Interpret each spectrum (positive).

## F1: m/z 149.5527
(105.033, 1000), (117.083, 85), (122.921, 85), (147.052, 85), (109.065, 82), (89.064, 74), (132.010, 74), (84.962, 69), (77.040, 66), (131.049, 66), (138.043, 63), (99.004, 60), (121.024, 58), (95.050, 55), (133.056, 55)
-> Not annotated. RT 1.6 min.

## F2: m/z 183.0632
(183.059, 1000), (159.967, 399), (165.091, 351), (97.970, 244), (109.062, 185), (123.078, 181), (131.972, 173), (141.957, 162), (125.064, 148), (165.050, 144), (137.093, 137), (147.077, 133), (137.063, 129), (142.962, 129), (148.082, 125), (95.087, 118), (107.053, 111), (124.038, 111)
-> Reads as inorganic or metal-containing ion. A better scan would help confirm this. Estimated probability 0.78. RT 1.7 min.

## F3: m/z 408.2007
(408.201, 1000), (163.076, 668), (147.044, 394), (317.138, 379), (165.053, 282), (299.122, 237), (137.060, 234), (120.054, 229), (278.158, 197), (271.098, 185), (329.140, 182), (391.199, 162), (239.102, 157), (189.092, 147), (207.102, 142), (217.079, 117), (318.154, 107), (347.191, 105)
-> Best ion formula, uncertain: C21H30NO7+. RT 2.2 min.

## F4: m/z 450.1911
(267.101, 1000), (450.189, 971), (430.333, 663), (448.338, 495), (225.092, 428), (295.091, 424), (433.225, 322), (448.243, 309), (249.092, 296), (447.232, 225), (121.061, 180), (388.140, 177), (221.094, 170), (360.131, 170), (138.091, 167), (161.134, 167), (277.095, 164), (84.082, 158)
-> Best ion formula, uncertain: C26H28NO6+. RT 3.4 min.

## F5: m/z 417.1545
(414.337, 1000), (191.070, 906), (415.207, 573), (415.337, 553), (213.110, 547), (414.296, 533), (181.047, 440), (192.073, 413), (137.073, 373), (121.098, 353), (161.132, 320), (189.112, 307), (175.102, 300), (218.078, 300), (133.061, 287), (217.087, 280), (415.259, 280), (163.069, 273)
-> Fragments with one fitting formula: 161.132 C12H17+. RT 3.7 min.

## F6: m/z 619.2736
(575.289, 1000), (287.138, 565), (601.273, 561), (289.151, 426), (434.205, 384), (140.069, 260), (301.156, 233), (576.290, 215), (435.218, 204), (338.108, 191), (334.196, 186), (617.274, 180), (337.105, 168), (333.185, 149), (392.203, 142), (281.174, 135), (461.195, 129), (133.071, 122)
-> Likely formula C33H38N4O8 ([M+H]+, ion C33H39N4O8+). A better scan would help confirm this. Estimated probability 0.77. RT 3.7 min.
Ranked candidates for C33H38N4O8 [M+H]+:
0.11 C=CC1=C(C)C(Cc2[nH]c(C3c4[nH]c(CC5NC(=O)C(C)=C5CCO)c(C)c4C(=O)C3C(=O)O)c(CCC(=O)O)c2C)NC1=O (in silico)
0.89 other

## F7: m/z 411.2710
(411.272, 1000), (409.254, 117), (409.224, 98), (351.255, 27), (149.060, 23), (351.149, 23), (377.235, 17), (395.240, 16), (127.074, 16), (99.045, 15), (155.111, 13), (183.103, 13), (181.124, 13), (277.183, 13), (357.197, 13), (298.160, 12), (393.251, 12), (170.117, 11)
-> Fragments with one fitting formula: 170.117 C9H16NO2+. RT 3.7 min.

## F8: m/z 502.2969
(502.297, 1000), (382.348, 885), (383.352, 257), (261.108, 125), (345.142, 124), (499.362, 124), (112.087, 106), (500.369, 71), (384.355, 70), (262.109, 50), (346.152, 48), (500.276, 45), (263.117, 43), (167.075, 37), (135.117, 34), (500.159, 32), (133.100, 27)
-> Best ion formula, uncertain: C27H45NNaO4S+. This ion alone may not settle the call. RT 3.8 min.

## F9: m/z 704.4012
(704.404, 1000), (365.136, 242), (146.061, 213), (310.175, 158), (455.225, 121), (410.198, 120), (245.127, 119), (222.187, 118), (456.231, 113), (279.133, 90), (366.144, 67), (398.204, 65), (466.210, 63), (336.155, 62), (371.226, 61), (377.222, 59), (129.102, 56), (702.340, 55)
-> Fragments with one fitting formula: 129.102 C6H13N2O+. RT 4.5 min.

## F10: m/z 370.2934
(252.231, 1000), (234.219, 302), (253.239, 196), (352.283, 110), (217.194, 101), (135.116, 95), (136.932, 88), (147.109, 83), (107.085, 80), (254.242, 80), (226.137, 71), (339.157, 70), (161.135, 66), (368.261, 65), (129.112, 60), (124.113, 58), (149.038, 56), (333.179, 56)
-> Fragments: 352.283 C21H38NO3+, 252.231 C16H30NO+, 107.085 C8H11+. Best ion formula, uncertain: C21H40NO4+. Estimated probability 0.57. RT 4.5 min.

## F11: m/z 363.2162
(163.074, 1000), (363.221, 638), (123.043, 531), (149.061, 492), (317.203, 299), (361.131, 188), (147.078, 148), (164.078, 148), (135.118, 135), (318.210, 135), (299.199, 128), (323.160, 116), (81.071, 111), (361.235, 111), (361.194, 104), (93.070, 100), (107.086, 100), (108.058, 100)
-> Precursor loses CH2O2 + H2O to 299.199. Fragments with one fitting formula: 107.086 C8H11+, 93.070 C7H9+. RT 4.7 min.

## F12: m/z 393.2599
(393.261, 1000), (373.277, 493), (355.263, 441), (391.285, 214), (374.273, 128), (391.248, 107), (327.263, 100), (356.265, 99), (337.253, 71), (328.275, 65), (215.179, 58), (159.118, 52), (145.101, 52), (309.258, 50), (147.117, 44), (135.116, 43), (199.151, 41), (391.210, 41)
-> Fragments with one fitting formula: 147.117 C11H15+, 145.101 C11H13+, 135.116 C10H15+. RT 4.8 min.

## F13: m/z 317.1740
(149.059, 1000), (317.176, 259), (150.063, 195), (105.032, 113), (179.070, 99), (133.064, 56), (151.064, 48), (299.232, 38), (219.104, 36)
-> Fragments: 179.070 C10H11O3+, 149.059 C9H9O2+, 105.032 C7H5O+. Best ion formula, uncertain: C19H25O4+. Estimated probability 0.83. RT 4.8 min.

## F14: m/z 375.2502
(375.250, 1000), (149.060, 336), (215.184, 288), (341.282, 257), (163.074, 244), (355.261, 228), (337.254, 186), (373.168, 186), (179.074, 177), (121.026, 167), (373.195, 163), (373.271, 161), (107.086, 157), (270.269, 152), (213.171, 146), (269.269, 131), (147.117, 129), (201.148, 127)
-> Ion formula C21H36NaO4+; adduct and structure open. This ion alone may not settle the call. RT 5.1 min.

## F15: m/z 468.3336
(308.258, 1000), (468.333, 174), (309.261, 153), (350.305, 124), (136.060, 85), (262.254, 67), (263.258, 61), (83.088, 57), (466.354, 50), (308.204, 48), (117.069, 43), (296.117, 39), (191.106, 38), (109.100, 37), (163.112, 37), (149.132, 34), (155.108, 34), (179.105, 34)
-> Tentative formulas, best first: C26H46NO6+ 0.10. RT 5.1 min.

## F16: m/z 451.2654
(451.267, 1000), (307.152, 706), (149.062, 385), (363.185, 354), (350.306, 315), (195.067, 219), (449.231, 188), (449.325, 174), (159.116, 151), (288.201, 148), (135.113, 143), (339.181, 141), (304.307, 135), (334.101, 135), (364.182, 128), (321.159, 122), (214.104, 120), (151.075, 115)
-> Fragments with one fitting formula: 159.116 C12H15+. RT 5.4 min.

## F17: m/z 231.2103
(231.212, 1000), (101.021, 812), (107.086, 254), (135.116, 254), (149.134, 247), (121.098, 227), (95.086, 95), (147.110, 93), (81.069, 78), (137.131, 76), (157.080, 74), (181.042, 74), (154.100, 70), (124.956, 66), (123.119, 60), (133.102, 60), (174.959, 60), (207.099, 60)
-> Fragments with one fitting formula: 135.116 C10H15+, 81.069 C6H9+. RT 5.5 min.

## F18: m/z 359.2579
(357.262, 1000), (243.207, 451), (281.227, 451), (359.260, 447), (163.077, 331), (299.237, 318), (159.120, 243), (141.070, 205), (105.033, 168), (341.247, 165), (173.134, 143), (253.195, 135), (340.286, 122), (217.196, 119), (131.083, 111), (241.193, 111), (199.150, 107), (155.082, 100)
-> Ion formula C23H35O3+; adduct and structure open. RT 5.7 min.

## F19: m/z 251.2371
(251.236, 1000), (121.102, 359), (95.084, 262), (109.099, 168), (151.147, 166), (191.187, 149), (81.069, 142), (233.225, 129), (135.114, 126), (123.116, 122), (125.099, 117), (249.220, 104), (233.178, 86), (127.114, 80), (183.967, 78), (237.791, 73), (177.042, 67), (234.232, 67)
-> Assigned ions: 151.147 C11H19+, 121.102 C9H13+, 95.084 C7H11+. Ion formula C17H31O+; adduct and structure open. RT 5.7 min.

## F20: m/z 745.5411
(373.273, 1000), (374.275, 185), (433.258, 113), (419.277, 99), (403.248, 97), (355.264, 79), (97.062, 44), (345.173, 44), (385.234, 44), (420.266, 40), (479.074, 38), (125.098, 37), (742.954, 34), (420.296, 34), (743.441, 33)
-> Best ion formula, uncertain: C48H73O6+. Estimated probability 0.80. RT 5.9 min.

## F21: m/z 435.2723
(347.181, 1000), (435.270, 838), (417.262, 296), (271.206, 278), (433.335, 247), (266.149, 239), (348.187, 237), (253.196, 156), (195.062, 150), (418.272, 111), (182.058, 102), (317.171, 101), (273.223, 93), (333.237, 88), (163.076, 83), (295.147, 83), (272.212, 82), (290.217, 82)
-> Precursor loses H2O to 417.262. RT 6.0 min.

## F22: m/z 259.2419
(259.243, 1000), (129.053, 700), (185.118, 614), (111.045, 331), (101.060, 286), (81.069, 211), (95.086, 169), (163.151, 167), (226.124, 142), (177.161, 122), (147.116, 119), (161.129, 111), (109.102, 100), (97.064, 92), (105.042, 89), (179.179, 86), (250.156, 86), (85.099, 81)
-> Fragments with one fitting formula: 147.116 C11H15+, 81.069 C6H9+. RT 6.1 min.

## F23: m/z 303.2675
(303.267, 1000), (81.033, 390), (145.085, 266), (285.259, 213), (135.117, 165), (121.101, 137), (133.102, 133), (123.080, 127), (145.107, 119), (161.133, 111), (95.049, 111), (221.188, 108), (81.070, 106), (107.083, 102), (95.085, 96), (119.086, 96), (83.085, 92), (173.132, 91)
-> Fragment formulas: 135.117 C10H15+, 121.101 C9H13+, 81.033 C5H5O+. Best ion formula, uncertain: C21H35O+. RT 6.7 min.

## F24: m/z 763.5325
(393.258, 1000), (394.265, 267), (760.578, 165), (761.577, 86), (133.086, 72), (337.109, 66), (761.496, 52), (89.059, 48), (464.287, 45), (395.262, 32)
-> Best ion formula, uncertain: C42H76NaO10+. This ion alone may not settle the call. Estimated probability 0.74. RT 6.9 min.

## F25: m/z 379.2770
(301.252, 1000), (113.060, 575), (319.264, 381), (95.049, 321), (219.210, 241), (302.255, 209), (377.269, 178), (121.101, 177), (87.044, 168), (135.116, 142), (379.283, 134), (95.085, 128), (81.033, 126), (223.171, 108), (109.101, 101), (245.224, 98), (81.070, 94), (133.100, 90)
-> Fragments with one fitting formula: 135.116 C10H15+, 121.101 C9H13+, 113.060 C6H9O2+, 109.101 C8H13+, 95.085 C7H11+, 87.044 C4H7O2+, 81.070 C6H9+. RT 7.1 min.

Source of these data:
Organism: Homo sapiens
Acquired on: maXis
Preparation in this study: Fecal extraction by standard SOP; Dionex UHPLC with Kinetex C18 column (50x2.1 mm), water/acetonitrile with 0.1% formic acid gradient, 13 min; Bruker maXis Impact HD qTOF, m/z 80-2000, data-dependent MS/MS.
Material: feces
Study: Danone fermentation study
